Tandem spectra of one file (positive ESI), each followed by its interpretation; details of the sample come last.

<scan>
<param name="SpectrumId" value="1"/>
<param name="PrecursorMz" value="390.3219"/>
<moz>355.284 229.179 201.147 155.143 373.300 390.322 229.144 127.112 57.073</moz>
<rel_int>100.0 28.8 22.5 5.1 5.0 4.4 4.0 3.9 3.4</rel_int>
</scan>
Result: Ion formula probably C21H44NO5+. Observed at 8.7 min.

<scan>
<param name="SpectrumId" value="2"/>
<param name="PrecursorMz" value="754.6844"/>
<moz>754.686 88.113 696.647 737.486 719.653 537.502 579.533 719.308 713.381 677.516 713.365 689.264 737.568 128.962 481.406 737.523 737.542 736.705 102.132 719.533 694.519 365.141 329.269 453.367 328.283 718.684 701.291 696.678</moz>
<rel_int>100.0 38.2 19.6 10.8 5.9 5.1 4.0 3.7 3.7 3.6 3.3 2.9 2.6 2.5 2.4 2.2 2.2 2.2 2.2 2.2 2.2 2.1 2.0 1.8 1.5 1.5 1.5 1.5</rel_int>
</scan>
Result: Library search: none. No formula scored well. Losses from the precursor: H2O + NH3 to 719.653. Low-mass fragments fit 88.113 C5H14N+. Observed at 9.2 min.

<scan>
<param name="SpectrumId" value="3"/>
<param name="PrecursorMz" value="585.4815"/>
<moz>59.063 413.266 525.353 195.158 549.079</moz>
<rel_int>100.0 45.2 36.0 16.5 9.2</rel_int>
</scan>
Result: Ion formula C33H65N2O6+; adduct and structure open. Another ion of the same compound would help confirm this. Observed at 9.7 min.

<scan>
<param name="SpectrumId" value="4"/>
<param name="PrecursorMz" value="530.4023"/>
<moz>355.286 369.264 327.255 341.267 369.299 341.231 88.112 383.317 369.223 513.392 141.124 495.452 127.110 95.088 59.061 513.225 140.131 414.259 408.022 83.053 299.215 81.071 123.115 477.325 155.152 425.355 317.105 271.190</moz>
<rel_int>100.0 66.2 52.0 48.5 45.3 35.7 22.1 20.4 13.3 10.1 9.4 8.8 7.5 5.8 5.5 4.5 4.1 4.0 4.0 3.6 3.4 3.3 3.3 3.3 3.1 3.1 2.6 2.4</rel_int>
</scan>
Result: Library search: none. No formula scored well. Low-mass fragments fit 88.112 C5H14N+, 59.061 C2H7N2+. Observed at 10.0 min.

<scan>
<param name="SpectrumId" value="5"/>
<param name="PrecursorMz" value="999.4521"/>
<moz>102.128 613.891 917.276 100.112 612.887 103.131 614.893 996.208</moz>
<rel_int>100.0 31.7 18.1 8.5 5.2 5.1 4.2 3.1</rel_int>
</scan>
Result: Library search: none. No formula scored well. Low-mass fragments fit 102.128 C6H16N+, 100.112 C6H14N+. Observed at 10.5 min.

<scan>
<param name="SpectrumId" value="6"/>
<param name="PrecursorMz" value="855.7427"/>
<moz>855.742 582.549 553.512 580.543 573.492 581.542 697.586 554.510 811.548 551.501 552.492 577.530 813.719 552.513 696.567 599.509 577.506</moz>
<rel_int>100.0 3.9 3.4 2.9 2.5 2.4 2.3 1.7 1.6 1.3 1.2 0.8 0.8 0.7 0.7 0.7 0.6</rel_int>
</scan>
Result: Fragment formulas: 573.492 C37H65O4+, 551.501 C35H67O4+. Ion formula probably C55H99O6+. Observed at 10.7 min.

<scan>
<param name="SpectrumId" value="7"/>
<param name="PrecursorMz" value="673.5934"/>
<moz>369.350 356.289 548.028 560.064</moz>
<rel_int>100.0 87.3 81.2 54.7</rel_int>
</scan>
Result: A weak lead: CE 20:4, C47H76O2, [M+H]+. Observed at 10.7 min.

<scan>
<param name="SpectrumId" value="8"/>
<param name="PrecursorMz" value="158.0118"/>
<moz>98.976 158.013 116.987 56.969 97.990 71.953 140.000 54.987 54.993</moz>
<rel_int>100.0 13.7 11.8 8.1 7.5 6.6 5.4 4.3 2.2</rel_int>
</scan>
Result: Likely inorganic or metal-containing ion. Observed at 10.8 min.

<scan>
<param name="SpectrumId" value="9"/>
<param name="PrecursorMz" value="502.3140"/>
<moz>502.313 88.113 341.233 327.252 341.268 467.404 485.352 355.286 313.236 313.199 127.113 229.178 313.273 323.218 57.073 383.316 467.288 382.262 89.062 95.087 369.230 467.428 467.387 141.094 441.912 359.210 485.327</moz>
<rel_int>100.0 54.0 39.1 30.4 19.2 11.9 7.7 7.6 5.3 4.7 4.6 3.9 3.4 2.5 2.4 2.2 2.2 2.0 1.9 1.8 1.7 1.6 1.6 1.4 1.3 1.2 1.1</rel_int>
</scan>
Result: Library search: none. Formula candidates: C29H44NO6+ 0.38. Low-mass fragments fit 88.113 C5H14N+. Observed at 10.8 min.

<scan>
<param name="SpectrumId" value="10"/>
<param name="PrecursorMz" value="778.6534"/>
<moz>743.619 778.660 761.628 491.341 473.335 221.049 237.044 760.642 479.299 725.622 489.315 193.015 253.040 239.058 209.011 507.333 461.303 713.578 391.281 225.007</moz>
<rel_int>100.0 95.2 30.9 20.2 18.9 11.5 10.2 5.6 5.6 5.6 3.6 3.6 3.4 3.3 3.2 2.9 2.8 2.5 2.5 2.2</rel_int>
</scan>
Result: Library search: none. No formula scored well. Losses from the precursor: NH3 to 761.628, H2O + NH3 to 743.619. Observed at 11.1 min.

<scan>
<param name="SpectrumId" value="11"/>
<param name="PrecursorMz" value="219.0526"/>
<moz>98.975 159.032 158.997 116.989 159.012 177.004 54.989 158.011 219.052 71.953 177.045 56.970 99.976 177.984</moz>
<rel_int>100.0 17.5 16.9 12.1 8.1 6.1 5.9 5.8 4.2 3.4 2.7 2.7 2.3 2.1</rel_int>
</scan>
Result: Likely metal adduct ion. Observed at 11.1 min.

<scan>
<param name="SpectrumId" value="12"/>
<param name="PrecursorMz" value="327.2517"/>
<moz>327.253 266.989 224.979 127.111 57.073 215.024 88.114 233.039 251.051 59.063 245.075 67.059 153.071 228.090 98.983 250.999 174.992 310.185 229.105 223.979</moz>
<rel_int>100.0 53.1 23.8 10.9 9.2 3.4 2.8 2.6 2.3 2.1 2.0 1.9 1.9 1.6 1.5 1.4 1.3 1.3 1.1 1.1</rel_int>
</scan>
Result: Ion formula probably C19H35O4+. This spectrum alone may not be enough to confirm it. Observed at 11.1 min.

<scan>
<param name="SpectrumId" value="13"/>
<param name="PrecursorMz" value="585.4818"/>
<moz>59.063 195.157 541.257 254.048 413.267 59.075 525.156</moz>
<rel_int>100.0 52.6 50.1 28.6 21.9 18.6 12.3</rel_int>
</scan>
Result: Ion formula probably C33H65N2O6+. Another ion of the same compound would help confirm this. Observed at 11.1 min.

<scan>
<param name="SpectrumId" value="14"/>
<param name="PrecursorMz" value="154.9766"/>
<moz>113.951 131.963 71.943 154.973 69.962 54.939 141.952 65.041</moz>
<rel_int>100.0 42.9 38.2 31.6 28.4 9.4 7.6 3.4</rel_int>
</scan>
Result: Likely inorganic or metal-containing ion. Observed at 11.2 min.

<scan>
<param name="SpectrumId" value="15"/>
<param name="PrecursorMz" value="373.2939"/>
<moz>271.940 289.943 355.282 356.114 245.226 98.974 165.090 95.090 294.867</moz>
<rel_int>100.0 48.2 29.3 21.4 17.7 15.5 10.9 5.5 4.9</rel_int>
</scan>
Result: Ion formula probably C21H41O5+. Another ion of the same compound would help confirm this. Much of the strong signal is not assigned to this ion. Observed at 11.2 min.

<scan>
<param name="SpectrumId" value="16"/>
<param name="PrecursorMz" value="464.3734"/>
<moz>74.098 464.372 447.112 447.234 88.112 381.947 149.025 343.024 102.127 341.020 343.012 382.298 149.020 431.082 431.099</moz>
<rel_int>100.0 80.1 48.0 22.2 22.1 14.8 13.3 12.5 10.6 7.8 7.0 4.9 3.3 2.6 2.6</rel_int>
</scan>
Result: Ion formula probably C28H50NO4+. A better scan would help confirm this. Observed at 11.4 min.

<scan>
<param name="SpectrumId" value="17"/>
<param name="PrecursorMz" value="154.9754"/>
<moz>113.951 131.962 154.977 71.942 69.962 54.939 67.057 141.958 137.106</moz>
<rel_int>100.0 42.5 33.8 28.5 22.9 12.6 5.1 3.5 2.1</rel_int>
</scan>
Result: Likely inorganic or metal-containing ion. Observed at 11.6 min.

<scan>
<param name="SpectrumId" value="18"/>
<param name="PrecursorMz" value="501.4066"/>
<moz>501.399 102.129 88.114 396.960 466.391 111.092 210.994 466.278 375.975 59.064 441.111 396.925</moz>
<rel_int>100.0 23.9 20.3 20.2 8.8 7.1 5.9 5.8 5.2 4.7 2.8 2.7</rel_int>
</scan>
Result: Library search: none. No formula scored well. Low-mass fragments fit 111.092 C6H11N2+, 102.129 C6H16N+. Observed at 12.0 min.

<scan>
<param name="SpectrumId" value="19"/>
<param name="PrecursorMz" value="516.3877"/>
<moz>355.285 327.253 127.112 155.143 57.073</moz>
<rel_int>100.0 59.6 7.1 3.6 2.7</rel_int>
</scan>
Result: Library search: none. Formula candidates: C28H54NO7+ 0.65. Observed at 12.6 min.

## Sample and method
Organism: Homo sapiens
Study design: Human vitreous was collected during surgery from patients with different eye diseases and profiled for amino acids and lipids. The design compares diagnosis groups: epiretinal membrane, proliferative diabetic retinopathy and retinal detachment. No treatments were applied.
Run details: material: vitreous body; clinical group: proliferative diabetic retinopathy; method: positive mode
Project: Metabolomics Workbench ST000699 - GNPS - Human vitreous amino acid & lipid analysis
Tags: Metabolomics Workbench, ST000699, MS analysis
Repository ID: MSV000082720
